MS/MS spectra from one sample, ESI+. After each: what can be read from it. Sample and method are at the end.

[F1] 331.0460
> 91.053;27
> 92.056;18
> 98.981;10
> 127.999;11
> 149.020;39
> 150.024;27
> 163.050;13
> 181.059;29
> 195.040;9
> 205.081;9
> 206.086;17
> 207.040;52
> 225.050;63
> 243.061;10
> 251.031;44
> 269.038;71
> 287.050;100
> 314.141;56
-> Probably not a sample metabolite as such: calcium adduct ion, CaC10H15N2O8+. A better scan would help confirm this. Estimated probability 0.68. Retention time: 20 s.

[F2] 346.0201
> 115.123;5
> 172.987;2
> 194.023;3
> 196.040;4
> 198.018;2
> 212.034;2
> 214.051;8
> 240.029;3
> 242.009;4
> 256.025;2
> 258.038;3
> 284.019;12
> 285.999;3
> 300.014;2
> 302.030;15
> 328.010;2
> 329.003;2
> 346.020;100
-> Reads as metal adduct ion. Estimated probability 0.65. Retention time: 21 s.

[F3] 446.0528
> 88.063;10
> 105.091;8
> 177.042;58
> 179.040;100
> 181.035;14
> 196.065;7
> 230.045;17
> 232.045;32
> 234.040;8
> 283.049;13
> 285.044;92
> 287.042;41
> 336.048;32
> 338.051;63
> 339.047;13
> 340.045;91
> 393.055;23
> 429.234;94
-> Fragments with one fitting formula: 105.091 C5H13O2+. Retention time: 22 s.

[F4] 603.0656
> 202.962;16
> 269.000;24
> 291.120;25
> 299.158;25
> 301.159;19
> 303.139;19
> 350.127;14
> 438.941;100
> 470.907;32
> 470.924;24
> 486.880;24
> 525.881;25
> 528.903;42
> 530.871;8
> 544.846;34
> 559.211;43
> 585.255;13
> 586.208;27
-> Reads as inorganic or metal-containing ion. A better scan would help confirm this. Estimated probability 0.78. Retention time: 22 s.

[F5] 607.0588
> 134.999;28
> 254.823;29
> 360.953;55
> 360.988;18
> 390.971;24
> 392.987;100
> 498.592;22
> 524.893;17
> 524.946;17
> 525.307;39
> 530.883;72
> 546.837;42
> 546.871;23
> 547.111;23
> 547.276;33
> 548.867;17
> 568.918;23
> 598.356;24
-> Reads as inorganic or metal-containing ion. Estimated probability 0.65. Retention time: 23 s.

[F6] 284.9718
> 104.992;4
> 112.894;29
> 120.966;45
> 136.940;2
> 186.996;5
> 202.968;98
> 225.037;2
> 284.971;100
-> Reads as inorganic or metal-containing ion. Estimated probability 0.80. Retention time: 24 s.

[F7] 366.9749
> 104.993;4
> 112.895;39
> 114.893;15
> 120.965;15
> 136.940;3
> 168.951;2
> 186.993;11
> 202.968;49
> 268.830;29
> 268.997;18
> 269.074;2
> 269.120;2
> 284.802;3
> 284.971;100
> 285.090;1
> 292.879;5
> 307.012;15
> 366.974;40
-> Reads as inorganic or metal-containing ion. Estimated probability 0.80. Retention time: 25 s.

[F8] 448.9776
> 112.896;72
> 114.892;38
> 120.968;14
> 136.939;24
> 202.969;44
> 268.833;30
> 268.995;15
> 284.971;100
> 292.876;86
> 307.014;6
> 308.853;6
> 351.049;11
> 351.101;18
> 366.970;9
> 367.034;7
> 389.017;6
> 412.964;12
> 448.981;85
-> Reads as inorganic or metal-containing ion. Estimated probability 0.80. Retention time: 25 s.

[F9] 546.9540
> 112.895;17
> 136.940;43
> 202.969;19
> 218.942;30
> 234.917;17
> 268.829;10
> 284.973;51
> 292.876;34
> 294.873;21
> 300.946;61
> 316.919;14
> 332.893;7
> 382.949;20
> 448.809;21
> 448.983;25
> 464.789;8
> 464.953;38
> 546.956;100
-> Reads as inorganic or metal-containing ion. Estimated probability 0.80. Retention time: 26 s.

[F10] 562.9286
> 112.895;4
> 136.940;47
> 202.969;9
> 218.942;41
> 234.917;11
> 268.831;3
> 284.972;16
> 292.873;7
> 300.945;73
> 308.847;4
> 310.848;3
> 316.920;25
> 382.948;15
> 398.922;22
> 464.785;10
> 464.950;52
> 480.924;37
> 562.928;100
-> Reads as inorganic or metal-containing ion. Estimated probability 0.80. Retention time: 26 s.

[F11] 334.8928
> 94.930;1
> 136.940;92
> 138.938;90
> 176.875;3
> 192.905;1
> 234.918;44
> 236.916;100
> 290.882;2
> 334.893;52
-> Reads as inorganic or metal-containing ion. Estimated probability 0.80. Retention time: 27 s.

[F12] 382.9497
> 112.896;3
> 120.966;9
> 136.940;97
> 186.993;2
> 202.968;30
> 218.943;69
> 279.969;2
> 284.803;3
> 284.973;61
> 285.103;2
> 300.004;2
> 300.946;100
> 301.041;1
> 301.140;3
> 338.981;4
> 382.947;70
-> Reads as inorganic or metal-containing ion. Estimated probability 0.80. Retention time: 27 s.

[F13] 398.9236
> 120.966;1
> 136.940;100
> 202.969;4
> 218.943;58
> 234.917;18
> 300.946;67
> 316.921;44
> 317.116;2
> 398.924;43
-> Reads as inorganic or metal-containing ion. Estimated probability 0.80. Retention time: 27 s.

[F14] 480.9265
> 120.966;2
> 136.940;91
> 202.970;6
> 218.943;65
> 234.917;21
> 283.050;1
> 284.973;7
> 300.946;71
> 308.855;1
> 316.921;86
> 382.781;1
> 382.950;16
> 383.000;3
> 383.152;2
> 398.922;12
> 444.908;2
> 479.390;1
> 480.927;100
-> Reads as inorganic or metal-containing ion. Estimated probability 0.80. Retention time: 27 s.

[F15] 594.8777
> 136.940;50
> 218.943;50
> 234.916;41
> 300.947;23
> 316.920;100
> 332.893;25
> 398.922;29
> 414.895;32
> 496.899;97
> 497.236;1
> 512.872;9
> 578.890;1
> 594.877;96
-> Reads as inorganic or metal-containing ion. Estimated probability 0.80. Retention time: 27 s.

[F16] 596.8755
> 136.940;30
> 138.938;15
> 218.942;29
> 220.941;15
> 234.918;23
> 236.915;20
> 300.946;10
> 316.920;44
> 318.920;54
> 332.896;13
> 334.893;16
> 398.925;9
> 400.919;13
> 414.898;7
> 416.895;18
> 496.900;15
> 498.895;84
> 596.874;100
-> Reads as inorganic or metal-containing ion. Estimated probability 0.80. Retention time: 27 s.

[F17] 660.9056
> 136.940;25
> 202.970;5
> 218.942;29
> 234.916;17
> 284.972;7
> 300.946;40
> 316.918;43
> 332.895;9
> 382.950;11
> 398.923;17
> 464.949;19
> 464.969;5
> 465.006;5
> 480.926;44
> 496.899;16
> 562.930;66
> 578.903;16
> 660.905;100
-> Reads as inorganic or metal-containing ion. Estimated probability 0.80. Retention time: 28 s.

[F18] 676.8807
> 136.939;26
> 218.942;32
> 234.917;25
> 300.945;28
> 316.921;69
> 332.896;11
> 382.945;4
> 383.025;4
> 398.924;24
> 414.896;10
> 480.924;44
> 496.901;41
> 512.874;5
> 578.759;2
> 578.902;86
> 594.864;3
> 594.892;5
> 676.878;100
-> Reads as inorganic or metal-containing ion. Estimated probability 0.80. Retention time: 28 s.

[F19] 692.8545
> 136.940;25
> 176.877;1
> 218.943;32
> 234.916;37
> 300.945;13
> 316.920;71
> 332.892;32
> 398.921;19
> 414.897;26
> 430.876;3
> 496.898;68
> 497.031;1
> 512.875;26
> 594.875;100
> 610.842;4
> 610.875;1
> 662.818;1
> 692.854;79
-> Reads as inorganic or metal-containing ion. Estimated probability 0.80. Retention time: 28 s.

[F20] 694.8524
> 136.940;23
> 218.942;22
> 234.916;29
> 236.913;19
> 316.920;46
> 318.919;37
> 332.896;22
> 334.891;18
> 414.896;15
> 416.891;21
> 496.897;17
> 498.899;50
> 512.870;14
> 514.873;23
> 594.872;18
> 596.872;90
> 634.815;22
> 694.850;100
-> Reads as inorganic or metal-containing ion. Estimated probability 0.80. Retention time: 28 s.

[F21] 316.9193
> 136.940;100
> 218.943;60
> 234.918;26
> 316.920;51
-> Probably not a sample metabolite as such: salt cluster ion, C4H9O8PNaK2+. Estimated probability 0.97. Retention time: 29 s.

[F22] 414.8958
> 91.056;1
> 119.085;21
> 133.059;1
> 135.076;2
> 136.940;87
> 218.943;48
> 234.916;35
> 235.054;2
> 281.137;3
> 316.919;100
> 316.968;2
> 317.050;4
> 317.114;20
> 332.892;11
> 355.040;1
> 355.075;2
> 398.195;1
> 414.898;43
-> Reads as inorganic or metal-containing ion. Estimated probability 0.80. Retention time: 30 s.

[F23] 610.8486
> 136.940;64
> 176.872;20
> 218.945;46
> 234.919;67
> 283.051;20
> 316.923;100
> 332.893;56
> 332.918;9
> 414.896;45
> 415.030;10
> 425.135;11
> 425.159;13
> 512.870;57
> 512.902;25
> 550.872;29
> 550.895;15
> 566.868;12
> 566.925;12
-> Reads as inorganic or metal-containing ion. Estimated probability 0.80. Retention time: 31 s.

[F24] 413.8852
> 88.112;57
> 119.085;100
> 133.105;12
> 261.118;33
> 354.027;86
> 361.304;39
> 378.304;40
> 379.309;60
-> Fragments with one fitting formula: 119.085 C9H11+, 88.112 C5H14N+. Retention time: 37 s.

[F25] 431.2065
> 105.070;4
> 119.085;9 <C9H11+>
> 120.088;3
> 133.064;100 <C9H9O+>
> 135.080;6 <C9H11O+>
> 147.065;3
> 151.076;3
> 269.184;3
> 279.122;24 <C15H19O5+>
> 281.134;4
> 297.133;78 <C15H21O6+>
> 377.281;4
> 395.301;15
> 413.301;9
> 414.194;11
> 414.230;3
> 415.200;7
> 415.218;10
-> Ion C24H31O7+, likely [M+H]+ of C24H30O7; structure open. A better scan would help confirm this. Estimated probability 0.91. Retention time: 37 s.

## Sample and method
Sample metadata: method: QTOF positive mode; run type: standard; material: pooled human plasma standard
Study: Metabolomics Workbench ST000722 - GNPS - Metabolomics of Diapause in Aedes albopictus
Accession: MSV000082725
